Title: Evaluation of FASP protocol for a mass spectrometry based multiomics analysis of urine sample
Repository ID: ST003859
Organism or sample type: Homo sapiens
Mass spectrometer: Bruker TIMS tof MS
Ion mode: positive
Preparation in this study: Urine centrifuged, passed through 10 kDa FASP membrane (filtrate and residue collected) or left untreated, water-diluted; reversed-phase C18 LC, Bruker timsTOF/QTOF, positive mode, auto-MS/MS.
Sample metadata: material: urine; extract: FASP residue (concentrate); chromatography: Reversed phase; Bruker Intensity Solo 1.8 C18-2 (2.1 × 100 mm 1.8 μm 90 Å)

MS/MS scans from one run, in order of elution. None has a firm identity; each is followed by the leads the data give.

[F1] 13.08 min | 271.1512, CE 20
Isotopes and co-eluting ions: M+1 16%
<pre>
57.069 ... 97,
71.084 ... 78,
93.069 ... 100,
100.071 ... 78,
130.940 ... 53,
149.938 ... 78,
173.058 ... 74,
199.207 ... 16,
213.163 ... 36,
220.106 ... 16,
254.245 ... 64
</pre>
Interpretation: Best ion formula, uncertain: C14H23O5+. Possibly formed in the source. Some main peaks are unassigned, so the spectrum may be mixed.

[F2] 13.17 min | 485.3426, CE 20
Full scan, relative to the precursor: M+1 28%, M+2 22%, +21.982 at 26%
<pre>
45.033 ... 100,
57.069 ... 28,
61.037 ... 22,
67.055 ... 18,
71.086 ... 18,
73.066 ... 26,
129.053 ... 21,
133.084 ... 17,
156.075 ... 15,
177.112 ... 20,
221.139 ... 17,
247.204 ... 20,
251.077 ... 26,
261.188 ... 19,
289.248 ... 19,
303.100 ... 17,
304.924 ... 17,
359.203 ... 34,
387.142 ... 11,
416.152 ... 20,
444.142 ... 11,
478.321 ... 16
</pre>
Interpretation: Best ion formula, uncertain: C27H49O7+. Confidence 0.78.
Assigned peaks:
- 359.203 = C18H31O7+
- 247.204 = C17H27O+
- 129.053 = C6H9O3+
- 71.086 = C5H11+
- 57.069 = C4H9+
- 45.033 = C2H5O+

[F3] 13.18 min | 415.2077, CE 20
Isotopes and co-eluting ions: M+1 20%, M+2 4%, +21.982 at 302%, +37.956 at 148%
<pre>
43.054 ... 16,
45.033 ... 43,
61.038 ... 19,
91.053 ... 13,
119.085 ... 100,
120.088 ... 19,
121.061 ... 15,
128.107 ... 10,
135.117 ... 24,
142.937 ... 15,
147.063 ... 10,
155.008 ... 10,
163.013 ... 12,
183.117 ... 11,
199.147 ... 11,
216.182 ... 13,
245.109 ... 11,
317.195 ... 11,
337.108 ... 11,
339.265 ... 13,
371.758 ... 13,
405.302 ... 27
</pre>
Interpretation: Best ion formula, uncertain: C24H31O6+.

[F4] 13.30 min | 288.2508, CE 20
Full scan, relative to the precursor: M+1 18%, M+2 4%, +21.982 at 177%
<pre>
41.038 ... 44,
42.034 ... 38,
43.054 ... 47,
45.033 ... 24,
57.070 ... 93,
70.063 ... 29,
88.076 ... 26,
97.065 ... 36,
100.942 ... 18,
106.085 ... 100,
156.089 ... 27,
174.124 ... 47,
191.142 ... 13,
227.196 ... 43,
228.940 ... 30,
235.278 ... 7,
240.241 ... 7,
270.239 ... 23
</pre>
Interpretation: Likely formula C16H33NO3 ([M+H]+, ion C16H34NO3+). Confidence 0.81.
Candidates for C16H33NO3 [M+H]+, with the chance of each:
- Lauryl diethanolamide, CCCCCCCCCCCC(=O)N(CCO)CCO (0.44)
- none of these (0.56)
Assigned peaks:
- 106.085 = C4H12NO2+
- 57.070 = C4H9+
- 45.033 = C2H5O+
- 43.054 = C3H7+
- 42.034 = C2H4N+
- 41.038 = C3H5+

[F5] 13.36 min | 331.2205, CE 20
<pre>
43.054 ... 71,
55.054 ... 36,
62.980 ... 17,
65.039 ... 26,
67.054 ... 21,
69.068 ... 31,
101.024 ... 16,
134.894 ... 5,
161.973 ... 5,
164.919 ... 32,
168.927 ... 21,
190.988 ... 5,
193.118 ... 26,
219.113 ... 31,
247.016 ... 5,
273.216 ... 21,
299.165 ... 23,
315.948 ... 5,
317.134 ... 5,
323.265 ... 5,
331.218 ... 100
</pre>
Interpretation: Small ions: 67.054 C5H7+, 55.054 C4H7+, 43.054 C3H7+.

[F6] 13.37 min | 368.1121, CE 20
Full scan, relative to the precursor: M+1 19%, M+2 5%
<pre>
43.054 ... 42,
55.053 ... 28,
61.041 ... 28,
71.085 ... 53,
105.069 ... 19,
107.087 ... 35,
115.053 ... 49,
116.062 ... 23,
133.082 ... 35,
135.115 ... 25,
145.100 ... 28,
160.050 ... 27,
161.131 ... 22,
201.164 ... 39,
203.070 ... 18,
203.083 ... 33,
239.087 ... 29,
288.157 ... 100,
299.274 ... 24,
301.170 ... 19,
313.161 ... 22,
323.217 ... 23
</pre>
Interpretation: Losses from the precursor: SO3 to 288.157. Small ions: 161.131 C12H17+, 145.100 C11H13+, 105.069 C8H9+, 71.085 C5H11+, 43.054 C3H7+.

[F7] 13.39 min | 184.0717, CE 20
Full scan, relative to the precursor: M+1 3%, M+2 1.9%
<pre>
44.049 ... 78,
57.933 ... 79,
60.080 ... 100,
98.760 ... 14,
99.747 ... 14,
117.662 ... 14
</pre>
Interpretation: Composition C5H15NO4P+; not identified further. Possibly formed in the source. Confidence 0.96.
Assigned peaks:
- 60.080 = C3H10N+
- 44.049 = C2H6N+

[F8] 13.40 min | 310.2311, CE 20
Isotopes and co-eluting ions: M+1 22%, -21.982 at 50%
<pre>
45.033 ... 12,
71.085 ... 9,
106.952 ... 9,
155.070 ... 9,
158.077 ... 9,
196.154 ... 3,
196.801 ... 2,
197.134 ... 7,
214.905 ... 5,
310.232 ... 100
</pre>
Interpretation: Small ions: 71.085 C5H11+, 45.033 C2H5O+.

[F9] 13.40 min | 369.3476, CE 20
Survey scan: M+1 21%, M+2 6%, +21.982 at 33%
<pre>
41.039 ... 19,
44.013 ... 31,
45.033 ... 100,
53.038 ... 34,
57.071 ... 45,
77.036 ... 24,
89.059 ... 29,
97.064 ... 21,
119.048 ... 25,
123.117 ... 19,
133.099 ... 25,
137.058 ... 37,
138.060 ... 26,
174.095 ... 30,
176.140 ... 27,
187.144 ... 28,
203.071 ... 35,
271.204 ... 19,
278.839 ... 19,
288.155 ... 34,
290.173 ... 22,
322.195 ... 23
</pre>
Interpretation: Small ions: 97.064 C6H9O+, 89.059 C4H9O2+, 53.038 C4H5+, 45.033 C2H5O+, 41.039 C3H5+.

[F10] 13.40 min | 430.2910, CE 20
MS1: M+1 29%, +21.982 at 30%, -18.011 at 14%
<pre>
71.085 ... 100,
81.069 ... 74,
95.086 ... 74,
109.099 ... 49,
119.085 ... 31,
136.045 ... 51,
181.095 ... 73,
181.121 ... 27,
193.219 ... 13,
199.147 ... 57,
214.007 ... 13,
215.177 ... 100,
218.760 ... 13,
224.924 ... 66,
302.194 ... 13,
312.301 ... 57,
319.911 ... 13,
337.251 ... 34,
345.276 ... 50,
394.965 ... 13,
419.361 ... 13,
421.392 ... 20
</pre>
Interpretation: Best ion formula, uncertain: C26H40NO4+. Confidence 0.67.
Assigned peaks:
- 345.276 = C23H37O2+ loss of C3H3NO2
- 337.251 = C24H33O+ loss of C2H7NO3
- 215.177 = C16H23+
- 199.147 = C15H19+
- 181.121 = C11H17O2+
- 119.085 = C9H11+
- 95.086 = C7H11+
- 81.069 = C6H9+
- 71.085 = C5H11+

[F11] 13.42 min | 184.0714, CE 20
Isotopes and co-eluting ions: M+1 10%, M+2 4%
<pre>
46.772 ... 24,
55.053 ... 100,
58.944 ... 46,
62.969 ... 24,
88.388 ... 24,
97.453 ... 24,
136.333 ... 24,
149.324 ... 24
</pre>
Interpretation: Composition C5H15NO4P+; not identified further. Possibly formed in the source. Some main peaks are unassigned, so the spectrum may be mixed.

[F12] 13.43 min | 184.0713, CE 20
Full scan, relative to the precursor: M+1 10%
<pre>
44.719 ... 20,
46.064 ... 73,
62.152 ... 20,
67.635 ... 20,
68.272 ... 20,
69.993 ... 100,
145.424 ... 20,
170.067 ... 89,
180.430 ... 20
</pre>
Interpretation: Best ion formula, uncertain: C5H15NO4P+. Possibly formed in the source. Some main peaks are unassigned, so the spectrum may be mixed.

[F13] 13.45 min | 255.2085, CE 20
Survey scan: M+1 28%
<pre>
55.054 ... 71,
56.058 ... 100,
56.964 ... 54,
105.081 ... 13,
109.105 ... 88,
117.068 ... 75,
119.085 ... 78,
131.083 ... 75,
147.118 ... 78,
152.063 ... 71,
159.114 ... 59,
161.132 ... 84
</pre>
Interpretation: Small ions: 119.085 C9H11+, 55.054 C4H7+.

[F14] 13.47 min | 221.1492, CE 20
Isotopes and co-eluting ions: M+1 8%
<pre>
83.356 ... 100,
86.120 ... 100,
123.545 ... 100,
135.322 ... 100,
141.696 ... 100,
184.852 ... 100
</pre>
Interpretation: Best ion formula, uncertain: C12H22NaO2+. This scan alone may not settle the call. Some main peaks are unassigned, so the spectrum may be mixed.

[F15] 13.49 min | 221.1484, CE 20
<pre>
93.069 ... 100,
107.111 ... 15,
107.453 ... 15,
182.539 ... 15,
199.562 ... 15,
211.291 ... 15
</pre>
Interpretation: Best ion formula, uncertain: C12H22NaO2+. This scan alone may not settle the call. Confidence 0.72.
Assigned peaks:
- 93.069 = C7H9+

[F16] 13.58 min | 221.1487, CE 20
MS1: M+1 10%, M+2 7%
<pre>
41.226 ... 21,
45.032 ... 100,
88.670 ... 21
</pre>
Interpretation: Best ion formula, uncertain: C12H22NaO2+. This scan alone may not settle the call.

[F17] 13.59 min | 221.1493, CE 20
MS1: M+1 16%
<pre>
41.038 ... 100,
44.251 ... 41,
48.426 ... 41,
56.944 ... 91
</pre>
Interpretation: Best ion formula, uncertain: C12H22NaO2+. This scan alone may not settle the call. Some main peaks are unassigned, so the spectrum may be mixed.

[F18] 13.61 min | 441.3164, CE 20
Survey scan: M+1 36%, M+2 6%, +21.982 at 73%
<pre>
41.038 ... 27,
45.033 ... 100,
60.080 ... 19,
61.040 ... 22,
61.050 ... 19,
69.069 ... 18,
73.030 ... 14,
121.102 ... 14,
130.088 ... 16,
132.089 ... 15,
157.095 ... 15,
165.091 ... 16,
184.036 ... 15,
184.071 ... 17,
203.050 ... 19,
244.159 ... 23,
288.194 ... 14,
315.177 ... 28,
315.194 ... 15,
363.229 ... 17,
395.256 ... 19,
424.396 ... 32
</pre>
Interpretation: Small ions: 69.069 C5H9+, 60.080 C3H10N+, 45.033 C2H5O+, 41.038 C3H5+.

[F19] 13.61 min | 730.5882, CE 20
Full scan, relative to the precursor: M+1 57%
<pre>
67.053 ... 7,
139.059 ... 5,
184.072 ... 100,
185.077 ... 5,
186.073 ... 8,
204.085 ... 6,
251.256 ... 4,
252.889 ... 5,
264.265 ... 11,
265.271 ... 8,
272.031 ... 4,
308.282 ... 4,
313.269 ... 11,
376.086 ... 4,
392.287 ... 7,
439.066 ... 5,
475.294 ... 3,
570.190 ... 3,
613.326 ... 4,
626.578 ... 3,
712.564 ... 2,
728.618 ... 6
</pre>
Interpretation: Likely the lipid SM 36:2;O2 (C41H81N2O6P, [M+H]+). The selected precursor is its M+1 isotope peak. Confidence 0.88.

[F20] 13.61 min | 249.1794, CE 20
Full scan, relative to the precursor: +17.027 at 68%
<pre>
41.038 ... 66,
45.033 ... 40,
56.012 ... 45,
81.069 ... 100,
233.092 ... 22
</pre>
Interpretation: Small ions: 45.033 C2H5O+, 41.038 C3H5+.

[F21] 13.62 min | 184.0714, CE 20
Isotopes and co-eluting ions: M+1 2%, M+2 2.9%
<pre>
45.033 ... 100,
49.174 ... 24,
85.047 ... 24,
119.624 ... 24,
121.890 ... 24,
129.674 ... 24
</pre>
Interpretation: Best ion formula, uncertain: C5H15NO4P+. Possibly formed in the source. Some main peaks are unassigned, so the spectrum may be mixed.

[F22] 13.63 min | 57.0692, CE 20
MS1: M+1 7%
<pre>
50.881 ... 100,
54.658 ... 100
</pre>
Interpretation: Best ion formula, uncertain: C4H9+. Possibly formed in the source. Some main peaks are unassigned, so the spectrum may be mixed.
